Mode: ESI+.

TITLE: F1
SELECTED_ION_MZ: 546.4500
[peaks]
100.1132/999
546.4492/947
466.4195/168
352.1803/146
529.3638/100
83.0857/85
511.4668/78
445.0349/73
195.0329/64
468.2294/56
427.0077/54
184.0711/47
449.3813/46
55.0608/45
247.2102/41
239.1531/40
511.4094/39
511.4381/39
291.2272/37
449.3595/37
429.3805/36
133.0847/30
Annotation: Fragments with one fitting formula: 100.1132 C6H14N+, 83.0857 C6H11+. tR 5.6 min.

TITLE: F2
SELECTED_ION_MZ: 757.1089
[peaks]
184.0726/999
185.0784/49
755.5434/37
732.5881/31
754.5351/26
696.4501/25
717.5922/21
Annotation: Ranked ion formulas (unconfirmed): C39H26NaO15+ 0.09. tR 6.4 min.

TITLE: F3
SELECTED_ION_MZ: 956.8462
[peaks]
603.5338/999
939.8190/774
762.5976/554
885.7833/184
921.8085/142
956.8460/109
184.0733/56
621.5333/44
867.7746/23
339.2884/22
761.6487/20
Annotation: Ion formula probably C57H114NO9+. tR 7.3 min.

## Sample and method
Species: Homo sapiens
Method: positive mode
Material: serum
Treatment: before aromatase inhibitor therapy
Time: baseline
Clinical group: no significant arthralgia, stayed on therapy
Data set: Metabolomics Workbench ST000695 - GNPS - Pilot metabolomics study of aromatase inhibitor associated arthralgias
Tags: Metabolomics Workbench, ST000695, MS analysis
